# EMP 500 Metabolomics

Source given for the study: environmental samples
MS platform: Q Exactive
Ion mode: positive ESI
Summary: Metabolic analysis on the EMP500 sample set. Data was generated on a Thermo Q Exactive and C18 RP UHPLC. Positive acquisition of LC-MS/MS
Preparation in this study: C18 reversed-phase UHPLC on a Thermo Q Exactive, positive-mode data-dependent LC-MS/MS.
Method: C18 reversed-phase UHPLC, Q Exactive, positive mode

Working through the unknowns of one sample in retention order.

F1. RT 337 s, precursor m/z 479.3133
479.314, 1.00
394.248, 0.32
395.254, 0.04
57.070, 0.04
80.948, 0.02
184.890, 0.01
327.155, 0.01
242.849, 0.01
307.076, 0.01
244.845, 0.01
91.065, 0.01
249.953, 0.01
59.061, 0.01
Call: Ion formula probably C29H44NaO4+. Class: Steroids and steroid derivatives. A better scan would help confirm this.
Peak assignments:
- 57.070: C4H9+
- 394.248: C24H35NaO3+•
- 479.314: precursor

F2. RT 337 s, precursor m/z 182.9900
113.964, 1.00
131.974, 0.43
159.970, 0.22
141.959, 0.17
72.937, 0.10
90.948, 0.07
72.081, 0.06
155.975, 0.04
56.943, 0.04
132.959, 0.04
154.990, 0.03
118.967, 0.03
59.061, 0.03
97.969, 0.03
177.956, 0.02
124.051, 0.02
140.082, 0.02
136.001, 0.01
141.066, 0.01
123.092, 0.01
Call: Likely inorganic or metal-containing ion. A better scan would help confirm this.

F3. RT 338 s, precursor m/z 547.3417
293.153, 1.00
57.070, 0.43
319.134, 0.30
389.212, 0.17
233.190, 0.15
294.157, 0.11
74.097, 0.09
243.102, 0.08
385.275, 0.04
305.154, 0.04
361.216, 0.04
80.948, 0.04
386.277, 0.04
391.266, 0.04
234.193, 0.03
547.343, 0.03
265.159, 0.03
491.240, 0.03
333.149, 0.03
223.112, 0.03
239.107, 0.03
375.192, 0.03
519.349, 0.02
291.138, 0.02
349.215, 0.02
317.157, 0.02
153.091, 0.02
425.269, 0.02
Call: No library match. Candidate ion formulas, none certain: C27H51N2O7S+ (94% of fragment height). Low-mass fragments fit 74.097 C4H12N+, 57.070 C4H9+.

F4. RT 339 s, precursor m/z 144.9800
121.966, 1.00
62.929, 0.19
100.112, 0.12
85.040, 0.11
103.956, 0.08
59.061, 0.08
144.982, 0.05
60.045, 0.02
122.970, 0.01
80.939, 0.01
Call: Likely inorganic or metal-containing ion. A better scan would help confirm this.

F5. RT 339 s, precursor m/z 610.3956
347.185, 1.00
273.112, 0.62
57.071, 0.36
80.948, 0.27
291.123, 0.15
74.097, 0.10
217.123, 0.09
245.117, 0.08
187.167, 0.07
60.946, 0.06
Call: Ion formula probably C26H58NO14+. What was isolated is the M+2 isotope of that ion.

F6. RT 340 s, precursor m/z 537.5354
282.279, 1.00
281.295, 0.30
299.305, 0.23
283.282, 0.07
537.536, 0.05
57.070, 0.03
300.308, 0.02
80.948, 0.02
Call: Tentatively N-[2-(hexadecanoylamino)ethyl]hexadecanamide, CCCCCCCCCCCCCCCC(=O)NCCNC(=O)CCCCCCCCCCCCCCC or a related isomer (C34H68N2O2, [M+H]+). Class: Fatty Acyls.
Peak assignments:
- 281.295: C18H37N2+
- 282.279: C18H36NO+
- 299.305: C18H39N2O+
- 537.536: precursor
Ranked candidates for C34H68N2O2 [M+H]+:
- N-[2-(hexadecanoylamino)ethyl]hexadecanamide, CCCCCCCCCCCCCCCC(=O)NCCNC(=O)CCCCCCCCCCCCCCC 0.68
- other 0.32

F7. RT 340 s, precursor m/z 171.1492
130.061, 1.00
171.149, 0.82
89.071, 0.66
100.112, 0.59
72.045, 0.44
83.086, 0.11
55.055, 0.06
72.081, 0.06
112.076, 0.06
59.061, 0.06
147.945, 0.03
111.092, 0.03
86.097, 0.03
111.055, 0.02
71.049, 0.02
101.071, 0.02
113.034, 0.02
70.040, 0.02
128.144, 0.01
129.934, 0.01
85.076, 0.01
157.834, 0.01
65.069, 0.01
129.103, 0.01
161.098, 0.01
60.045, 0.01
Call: C9H19N2O+; most likely C9H18N2O as [M+H]+. No structure assigned.
Peak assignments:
- 55.055: C4H7+ (C5H12N2O lost)
- 59.061: C2H7N2+ (C7H12O lost)
- 72.045: C3H6NO+ (C6H13N lost)
- 72.081: C4H10N+ (C5H9NO lost)
- 83.086: C6H11+ (C3H8N2O lost)
- 89.071: C3H9N2O+ (C6H10 lost)
- 100.112: C6H14N+ (C3H5NO lost)
- 112.076: C6H10NO+ (C3H9N lost)
- 171.149: precursor

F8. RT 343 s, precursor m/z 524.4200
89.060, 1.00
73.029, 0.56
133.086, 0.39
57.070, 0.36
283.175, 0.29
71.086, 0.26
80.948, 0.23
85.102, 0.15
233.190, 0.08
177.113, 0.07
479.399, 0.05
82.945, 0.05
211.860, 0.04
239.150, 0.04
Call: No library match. Formula: undetermined. Low-mass fragments fit 133.086 C6H13O3+, 89.060 C4H9O2+, 85.102 C6H13+, 73.029 C3H5O2+, 71.086 C5H11+, 57.070 C4H9+.

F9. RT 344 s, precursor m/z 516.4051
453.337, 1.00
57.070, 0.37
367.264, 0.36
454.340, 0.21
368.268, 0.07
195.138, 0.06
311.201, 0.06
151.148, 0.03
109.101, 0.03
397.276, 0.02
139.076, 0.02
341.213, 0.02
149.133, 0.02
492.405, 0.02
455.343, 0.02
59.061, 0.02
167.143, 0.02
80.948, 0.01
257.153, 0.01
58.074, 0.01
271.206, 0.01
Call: C32H54NO4+; most likely C32H50O4 as [M+NH4]+. No structure assigned.
Peak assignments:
- 57.070: C4H9+
- 195.138: C12H19O2+
- 453.337: C30H45O3+ (C2H9NO lost)

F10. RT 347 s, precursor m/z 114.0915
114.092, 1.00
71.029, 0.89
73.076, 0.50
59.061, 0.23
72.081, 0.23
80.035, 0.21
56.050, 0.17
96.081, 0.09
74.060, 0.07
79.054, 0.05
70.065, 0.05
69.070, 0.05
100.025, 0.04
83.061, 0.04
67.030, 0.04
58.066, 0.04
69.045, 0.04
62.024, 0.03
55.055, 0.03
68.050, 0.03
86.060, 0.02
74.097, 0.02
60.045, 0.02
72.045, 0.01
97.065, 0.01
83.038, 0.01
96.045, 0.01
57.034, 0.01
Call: Ion formula probably C6H12NO+. Much of the strong signal is not assigned to this ion.

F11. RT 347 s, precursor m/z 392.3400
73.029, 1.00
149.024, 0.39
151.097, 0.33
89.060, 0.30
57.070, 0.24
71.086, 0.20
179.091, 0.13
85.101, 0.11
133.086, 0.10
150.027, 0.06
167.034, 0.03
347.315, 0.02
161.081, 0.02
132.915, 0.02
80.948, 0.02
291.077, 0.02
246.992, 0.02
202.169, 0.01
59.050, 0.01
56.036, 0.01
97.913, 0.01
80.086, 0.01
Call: C21H46NO5+; most likely C21H42O5 as [M+NH4]+. No structure assigned.
Peak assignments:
- 57.070: C4H9+
- 71.086: C5H11+
- 73.029: C3H5O2+
- 85.101: C6H13+
- 151.097: C6H15O4+
- 179.091: C7H15O5+
Ranked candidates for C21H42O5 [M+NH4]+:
- CCCCCCCCCCCCCCOCCOCCOCCOC=O (in silico) 0.19
- other 0.81

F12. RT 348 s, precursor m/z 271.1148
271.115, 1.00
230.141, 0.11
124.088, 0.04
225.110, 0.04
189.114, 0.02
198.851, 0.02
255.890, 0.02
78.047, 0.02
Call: Likely inorganic or metal-containing ion. A better scan would help confirm this.

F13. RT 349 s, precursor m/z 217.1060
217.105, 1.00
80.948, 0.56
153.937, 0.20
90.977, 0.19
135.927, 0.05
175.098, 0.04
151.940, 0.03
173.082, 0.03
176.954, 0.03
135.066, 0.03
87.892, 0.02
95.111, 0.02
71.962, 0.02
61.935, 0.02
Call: Likely inorganic or metal-containing ion.

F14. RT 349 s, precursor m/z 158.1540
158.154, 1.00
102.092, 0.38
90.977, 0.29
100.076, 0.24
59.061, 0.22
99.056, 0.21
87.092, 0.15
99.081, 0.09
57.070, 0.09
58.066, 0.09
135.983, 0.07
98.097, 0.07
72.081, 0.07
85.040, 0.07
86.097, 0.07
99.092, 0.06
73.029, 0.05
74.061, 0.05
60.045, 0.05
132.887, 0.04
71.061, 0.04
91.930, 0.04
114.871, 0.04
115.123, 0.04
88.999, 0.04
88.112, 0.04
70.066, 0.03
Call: Ion formula C9H20NO+; adduct and structure open.

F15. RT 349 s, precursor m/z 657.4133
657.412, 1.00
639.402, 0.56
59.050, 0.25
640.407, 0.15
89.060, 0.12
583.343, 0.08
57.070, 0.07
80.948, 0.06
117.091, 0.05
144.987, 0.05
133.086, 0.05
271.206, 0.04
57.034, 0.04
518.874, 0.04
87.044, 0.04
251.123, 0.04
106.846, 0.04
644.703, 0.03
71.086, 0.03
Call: Ion formula probably C40H58NaO6+. Another ion of the same compound would help confirm this.
Peak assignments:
- 57.034: C3H5O+
- 57.070: C4H9+
- 59.050: C3H7O+
- 71.086: C5H11+
- 87.044: C4H7O2+
- 117.091: C6H13O2+
- 271.206: C19H27O+
- 583.343: C36H48NaO5+ (C4H10O lost)
- 639.402: C40H56NaO5+ (H2O lost)
- 657.412: precursor

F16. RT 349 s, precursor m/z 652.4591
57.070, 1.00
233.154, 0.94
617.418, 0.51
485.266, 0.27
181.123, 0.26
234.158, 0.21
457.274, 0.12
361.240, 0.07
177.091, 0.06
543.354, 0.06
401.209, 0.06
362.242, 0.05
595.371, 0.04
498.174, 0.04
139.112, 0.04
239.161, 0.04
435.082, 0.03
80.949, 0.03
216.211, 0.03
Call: Ion formula probably C40H62NO6+. A better scan would help confirm this.
Peak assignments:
- 57.070: C4H9+
- 139.112: C9H15O+
- 177.091: C11H13O2+
- 181.123: C11H17O2+
- 233.154: C15H21O2+
- 617.418: C40H57O5+ (H2O + NH3 lost)

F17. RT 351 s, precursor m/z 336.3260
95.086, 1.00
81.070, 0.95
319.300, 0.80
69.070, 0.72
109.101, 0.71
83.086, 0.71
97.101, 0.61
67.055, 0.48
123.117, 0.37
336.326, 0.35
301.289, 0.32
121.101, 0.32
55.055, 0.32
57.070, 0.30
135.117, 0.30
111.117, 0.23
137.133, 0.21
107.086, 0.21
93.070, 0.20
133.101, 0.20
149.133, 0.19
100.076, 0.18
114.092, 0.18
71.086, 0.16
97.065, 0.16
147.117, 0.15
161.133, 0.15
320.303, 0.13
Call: Tentatively the lipid FA 22:2 amide (C22H41NO, [M+H]+).
Peak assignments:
- 55.055: C4H7+
- 57.070: C4H9+
- 67.055: C5H7+
- 69.070: C5H9+
- 71.086: C5H11+
- 81.070: C6H9+
- 83.086: C6H11+
- 93.070: C7H9+
- 95.086: C7H11+
- 97.065: C6H9O+
- 97.101: C7H13+
- 100.076: C5H10NO+
- 107.086: C8H11+
- 109.101: C8H13+
- 111.117: C8H15+
- 114.092: C6H12NO+
- 121.101: C9H13+
- 123.117: C9H15+
- 133.101: C10H13+
- 135.117: C10H15+
- 137.133: C10H17+ (C12H25NO lost)
- 147.117: C11H15+ (C11H27NO lost)
- 149.133: C11H17+ (C11H25NO lost)
- 161.133: C12H17+ (C10H25NO lost)
- 301.289: C22H37+ (H2O + NH3 lost)
- 319.300: C22H39O+ (NH3 lost)
- 336.326: precursor

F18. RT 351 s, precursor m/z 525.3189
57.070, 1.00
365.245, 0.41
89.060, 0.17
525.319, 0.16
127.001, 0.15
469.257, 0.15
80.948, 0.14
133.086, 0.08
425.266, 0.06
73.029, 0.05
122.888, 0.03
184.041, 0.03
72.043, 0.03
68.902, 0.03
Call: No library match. Candidate ion formulas, none certain: C30H46NaO6+ (77% of fragment height). Mass differences fit C4H8 to 469.257. Low-mass fragments fit 89.060 C4H9O2+, 57.070 C4H9+.

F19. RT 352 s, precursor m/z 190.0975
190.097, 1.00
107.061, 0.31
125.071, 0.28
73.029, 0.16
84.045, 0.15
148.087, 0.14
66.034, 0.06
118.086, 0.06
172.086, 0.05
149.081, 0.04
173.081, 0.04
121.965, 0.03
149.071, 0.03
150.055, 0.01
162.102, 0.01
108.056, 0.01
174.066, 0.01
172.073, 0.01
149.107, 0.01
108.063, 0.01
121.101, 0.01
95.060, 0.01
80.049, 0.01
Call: C10H12N3O+; most likely C10H11N3O as [M+H]+. No structure assigned.
Peak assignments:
- 66.034: C4H4N+ (C6H8N2O lost)
- 84.045: C4H6NO+ (C6H6N2 lost)
- 107.061: C6H7N2+ (C4H5NO lost)
- 125.071: C6H9N2O+ (C4H3N lost)
- 148.087: C8H10N3+ (C2H2O lost)
- 149.071: C8H9N2O+ (C2H3N lost)
- 162.102: C9H12N3+ (CO lost)
- 172.086: C10H10N3+ (H2O lost)
- 190.097: precursor
Ranked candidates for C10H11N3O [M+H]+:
- Cc1cc(C)n2c(=O)cc(C)nc2n1 (in silico) 0.12
- other 0.88
